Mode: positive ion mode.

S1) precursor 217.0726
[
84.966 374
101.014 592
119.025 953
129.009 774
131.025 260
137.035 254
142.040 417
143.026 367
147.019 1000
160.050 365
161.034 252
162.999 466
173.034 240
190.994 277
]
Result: Likely calcium adduct ion: CaC4H16N3O3Na+. Observed at 0.3 min.

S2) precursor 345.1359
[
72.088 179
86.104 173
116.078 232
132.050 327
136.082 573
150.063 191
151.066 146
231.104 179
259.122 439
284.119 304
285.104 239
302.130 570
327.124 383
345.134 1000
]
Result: Reads as metal adduct ion. Observed at 2.3 min.

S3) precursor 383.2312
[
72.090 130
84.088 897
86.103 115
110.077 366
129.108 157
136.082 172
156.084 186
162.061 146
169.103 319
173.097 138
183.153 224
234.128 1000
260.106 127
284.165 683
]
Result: By mass alone: 169.103 C13H13+. Observed at 2.9 min.

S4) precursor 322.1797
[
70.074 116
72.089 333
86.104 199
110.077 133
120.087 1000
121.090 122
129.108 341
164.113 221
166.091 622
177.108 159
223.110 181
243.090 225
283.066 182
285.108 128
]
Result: Composition C16H24N3O4+; not identified further. This scan alone may not settle the call. Some main peaks are unassigned, so the spectrum may be mixed. Observed at 3.2 min.

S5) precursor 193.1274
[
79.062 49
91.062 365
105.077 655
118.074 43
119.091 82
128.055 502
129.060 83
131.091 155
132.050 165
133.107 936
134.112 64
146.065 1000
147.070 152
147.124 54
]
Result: Mass differences fit C2H4O2 to 133.107. Observed at 3.2 min.

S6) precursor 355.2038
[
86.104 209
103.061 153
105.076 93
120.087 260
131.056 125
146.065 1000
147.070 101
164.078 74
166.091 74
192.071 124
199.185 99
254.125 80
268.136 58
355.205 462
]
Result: Ion formula probably C21H27N2O3+. This scan alone may not settle the call. Some main peaks are unassigned, so the spectrum may be mixed. Observed at 3.6 min.

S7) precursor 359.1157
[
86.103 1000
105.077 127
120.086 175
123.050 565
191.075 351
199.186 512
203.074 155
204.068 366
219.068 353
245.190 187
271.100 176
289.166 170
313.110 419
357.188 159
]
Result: Mass differences fit CH2O2 to 313.110. Observed at 3.7 min.

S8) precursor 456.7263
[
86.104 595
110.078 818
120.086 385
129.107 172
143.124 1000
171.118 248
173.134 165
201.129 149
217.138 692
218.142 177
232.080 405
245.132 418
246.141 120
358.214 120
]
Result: By mass alone: 173.134 C13H17+, 171.118 C13H15+. Observed at 3.8 min.

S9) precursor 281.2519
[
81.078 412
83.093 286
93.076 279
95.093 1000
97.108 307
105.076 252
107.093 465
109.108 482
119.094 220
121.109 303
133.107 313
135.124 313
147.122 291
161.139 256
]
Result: Unknown. Observed at 5.6 min.

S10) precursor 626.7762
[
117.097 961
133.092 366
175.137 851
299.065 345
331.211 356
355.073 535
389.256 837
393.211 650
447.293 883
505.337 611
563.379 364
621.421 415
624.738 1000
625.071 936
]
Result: Reads as siloxane background ion. Observed at 9.0 min.

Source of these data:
Organism or sample type: Mus musculus
MS platform: impact
This injection: health: Chagas disease (infected); infection phase: post; time: day 24 post-infection; latitude and longitude as deposited: 32.84 N, 117.26 W; method: LC-MS C18 positive ESI, maXis Impact; material: feces; extract: 50% methanol; treatment: Trypanosoma cruzi infection (CL+Luc)
